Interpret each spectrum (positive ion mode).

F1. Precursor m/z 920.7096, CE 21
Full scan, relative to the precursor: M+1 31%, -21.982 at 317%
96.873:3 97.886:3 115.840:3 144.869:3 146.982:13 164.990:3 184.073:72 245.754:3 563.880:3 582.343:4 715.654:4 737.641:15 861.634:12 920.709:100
Best ion formula, uncertain: C52H100NNaO8P+. Another ion of the same compound would help confirm this. Retention time: 9.6 min.
Fragment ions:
920.709 C52H100NNaO8P+ precursor
861.634 C49H91NaO8P+ loss of C3H9N
146.982 C2H5NaO4P+

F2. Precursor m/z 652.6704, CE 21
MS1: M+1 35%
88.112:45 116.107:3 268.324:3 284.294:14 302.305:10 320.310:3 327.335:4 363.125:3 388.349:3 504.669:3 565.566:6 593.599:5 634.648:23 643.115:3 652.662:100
Formula: undetermined. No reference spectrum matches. Retention time: 9.6 min.

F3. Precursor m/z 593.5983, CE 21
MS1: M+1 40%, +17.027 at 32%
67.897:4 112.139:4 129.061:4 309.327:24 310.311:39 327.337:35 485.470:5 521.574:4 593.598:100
Tentatively CCCCCCCCCCCCCCCCCC(=O)NCCNC(=O)CCCCCCCCCCCCCCCCC or a related isomer (C38H76N2O2, [M+H]+). Retention time: 9.6 min.
Fragment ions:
593.598 C38H77N2O2+ precursor
327.337 C20H43N2O+
310.311 C20H40NO+
309.327 C20H41N2+
Possible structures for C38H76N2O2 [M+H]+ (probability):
CCCCCCCCCCCCCCCCCC(=O)NCCNC(=O)CCCCCCCCCCCCCCCCC, p=0.54
none of these, p=0.46

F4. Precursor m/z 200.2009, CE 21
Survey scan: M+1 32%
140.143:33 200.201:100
Likely formula C12H25NO ([M+H]+, ion C12H26NO+). Retention time: 9.6 min.
Fragment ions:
200.201 C12H26NO+ precursor
140.143 C9H18N+ loss of C3H8O

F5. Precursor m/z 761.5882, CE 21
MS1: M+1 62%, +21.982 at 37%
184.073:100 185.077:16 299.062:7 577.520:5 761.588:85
Lipid PC 34:1 (C42H82NO8P, [M+H]+); chains and positions are not fixed. What was isolated is the M+1 isotope of that ion. Retention time: 9.6 min.

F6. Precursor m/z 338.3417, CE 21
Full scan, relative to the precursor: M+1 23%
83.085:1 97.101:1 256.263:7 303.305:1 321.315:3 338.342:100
Likely formula C22H43NO ([M+H]+, ion C22H44NO+). Retention time: 9.6 min.
Fragment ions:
338.342 C22H44NO+ precursor
321.315 C22H41O+ loss of NH3
303.305 C22H39+ loss of H2O + NH3
256.263 C16H34NO+ loss of C6H10
97.101 C7H13+
83.085 C6H11+
Possible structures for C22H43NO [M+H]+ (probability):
N-cyclohexylhexadecanamide, CCCCCCCCCCCCCCCC(=O)NC1CCCCC1, p=0.11
none of these, p=0.89

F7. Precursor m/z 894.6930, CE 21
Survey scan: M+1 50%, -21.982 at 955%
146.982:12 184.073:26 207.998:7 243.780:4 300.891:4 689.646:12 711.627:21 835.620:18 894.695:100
Best ion formula, uncertain: C50H98NNaO8P+. Another ion of the same compound would help confirm this. Retention time: 9.6 min.
Fragment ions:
894.695 C50H98NNaO8P+ precursor
835.620 C47H89NaO8P+ loss of C3H9N
689.646 C48H83NO+•
207.998 C3H8NNaO6P+
146.982 C2H5NaO4P+

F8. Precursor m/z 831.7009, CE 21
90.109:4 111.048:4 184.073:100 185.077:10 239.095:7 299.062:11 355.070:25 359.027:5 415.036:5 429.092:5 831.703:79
Probably PC O-40:1, C48H96NO7P, as [M+H]+. What was isolated is the M+1 isotope of that ion. The spectrum may be mixed. Retention time: 9.6 min.

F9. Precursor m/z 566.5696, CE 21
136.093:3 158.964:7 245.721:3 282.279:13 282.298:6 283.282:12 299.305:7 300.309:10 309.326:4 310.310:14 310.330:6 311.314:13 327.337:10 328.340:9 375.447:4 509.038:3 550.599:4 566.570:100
Ion formula C36H73N2O2+; adduct and structure open. What was isolated is the M+1 isotope of that ion. Retention time: 9.6 min.

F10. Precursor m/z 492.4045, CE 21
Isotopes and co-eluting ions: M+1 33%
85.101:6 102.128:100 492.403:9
[M+H]+ of C30H53NO4; best candidate, uncertain: CCCCCCNC(=O)CCC(C)C1CCC2C3C(O)CC4CC(O)CCC4(C)C3CC(O)C12C. Retention time: 9.6 min.
Fragment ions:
492.403 C30H54NO4+ precursor
102.128 C6H16N+
85.101 C6H13+
Possible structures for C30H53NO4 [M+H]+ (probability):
CCCCCCNC(=O)CCC(C)C1CCC2C3C(O)CC4CC(O)CCC4(C)C3CC(O)C12C, p=0.51
CCCCCCNC(=O)CCC(C)C1CCC2C3C(O)C(O)C4CC(O)CCC4(C)C3CCC12C (in silico), p=0.04
none of these, p=0.45

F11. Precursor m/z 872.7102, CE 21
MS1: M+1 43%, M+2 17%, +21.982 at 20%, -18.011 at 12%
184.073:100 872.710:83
Probably PC 42:1, C50H98NO8P, as [M+H]+. Retention time: 9.6 min.
Fragment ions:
872.710 C50H99NO8P+ precursor
184.073 C5H15NO4P+

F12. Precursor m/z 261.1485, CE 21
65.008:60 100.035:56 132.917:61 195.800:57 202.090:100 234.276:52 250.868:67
Ion formula C16H21O3+; adduct and structure open. This scan alone may not settle the call. Retention time: 9.7 min.

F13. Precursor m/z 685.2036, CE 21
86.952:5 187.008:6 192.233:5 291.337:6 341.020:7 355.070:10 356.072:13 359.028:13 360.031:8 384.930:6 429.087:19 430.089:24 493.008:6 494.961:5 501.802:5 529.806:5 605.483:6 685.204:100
Reads as siloxane background ion. This scan alone may not settle the call. The spectrum may be mixed. Retention time: 9.7 min.

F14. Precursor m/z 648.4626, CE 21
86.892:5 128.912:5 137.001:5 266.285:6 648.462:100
Best ion formula, uncertain: C42H64O3P+. What was isolated is the M+1 isotope of that ion. The spectrum may be mixed. Retention time: 9.7 min.

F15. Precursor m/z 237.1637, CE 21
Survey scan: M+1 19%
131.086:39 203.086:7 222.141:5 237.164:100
Best ion formula, uncertain: C18H21+. Retention time: 9.7 min.
Fragment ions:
237.164 C18H21+ precursor
222.141 C17H18+•
131.086 C10H11+

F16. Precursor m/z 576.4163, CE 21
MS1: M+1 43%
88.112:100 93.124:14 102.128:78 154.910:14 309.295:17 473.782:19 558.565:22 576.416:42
Formula: undetermined. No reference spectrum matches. Retention time: 9.7 min.

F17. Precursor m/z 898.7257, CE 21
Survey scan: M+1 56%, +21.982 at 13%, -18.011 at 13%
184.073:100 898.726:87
Probably PC 44:2, C52H100NO8P, as [M+H]+. This scan alone may not settle the call. Retention time: 9.7 min.
Fragment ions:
898.726 C52H101NO8P+ precursor
184.073 C5H15NO4P+

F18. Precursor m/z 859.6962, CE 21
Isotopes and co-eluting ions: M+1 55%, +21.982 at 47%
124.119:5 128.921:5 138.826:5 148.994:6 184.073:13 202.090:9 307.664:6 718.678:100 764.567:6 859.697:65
Best ion formula, uncertain: C49H97NO8P+. What was isolated is the M+1 isotope of that ion. Retention time: 9.7 min.

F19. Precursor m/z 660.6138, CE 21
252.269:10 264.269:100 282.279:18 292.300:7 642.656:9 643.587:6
Candidate ion formulas, none certain: C39H82NO6+, score 0.95. If right, neutral C39H78O6, [M+NH4]+. If C39H82NO6+: fragments: 643.587 C39H79O6+, 292.300 C20H38N+, 282.279 C18H36NO+, 264.269 C18H34N+, 252.269 C17H34N+. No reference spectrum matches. The spectrum may be mixed. Retention time: 9.7 min.

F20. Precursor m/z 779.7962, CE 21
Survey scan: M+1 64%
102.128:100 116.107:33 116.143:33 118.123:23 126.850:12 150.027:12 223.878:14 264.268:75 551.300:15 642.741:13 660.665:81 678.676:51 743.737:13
Formula: undetermined. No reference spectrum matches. Retention time: 9.7 min.

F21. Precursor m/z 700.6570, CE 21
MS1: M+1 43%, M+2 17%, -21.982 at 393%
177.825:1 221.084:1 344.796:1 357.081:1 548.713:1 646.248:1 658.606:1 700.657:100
Ion formula C44H87NNaO3+; adduct and structure open. Another ion of the same compound would help confirm this. Retention time: 9.8 min.

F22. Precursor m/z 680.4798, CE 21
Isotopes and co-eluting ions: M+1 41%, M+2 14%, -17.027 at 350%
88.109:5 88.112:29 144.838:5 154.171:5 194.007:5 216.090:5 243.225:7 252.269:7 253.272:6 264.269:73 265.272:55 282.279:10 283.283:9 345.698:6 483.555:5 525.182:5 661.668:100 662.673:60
Ion formula C42H67NO4P+; adduct and structure open. Another ion of the same compound would help confirm this. Some main peaks are unassigned, so the spectrum may be mixed. Retention time: 9.8 min.

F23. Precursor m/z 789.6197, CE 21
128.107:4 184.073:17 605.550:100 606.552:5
Probably PC 36:1, C44H86NO8P, as [M+H]+. What was isolated is the M+1 isotope of that ion. Retention time: 9.8 min.

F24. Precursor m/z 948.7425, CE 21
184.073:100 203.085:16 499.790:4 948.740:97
Tentatively the lipid PC 48:5 (C56H102NO8P, [M+H]+). This scan alone may not settle the call. Retention time: 9.8 min.
Fragment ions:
948.740 C56H103NO8P+ precursor
203.085 C16H11+
184.073 C5H15NO4P+

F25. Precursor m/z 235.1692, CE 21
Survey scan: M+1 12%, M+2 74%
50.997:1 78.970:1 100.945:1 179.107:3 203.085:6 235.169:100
Best ion formula, uncertain: C15H23O2+. This scan alone may not settle the call. Retention time: 9.8 min.

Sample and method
Sample origin: Homo sapiens; human cytomegalovirus
Acquired on: Thermo Orbitrap Exploris 240
This injection: material: cultured primary fibroblast cells; time: 72 hours post infection; treatment: HCMV infection with vehicle (water); strain: primary human foreskin fibroblasts (HFF); method: positive mode, reversed phase C18; chromatography: Reversed phase; Phenomenex Kinetex C18 (100 x 2.1mm,2.6um)
Project: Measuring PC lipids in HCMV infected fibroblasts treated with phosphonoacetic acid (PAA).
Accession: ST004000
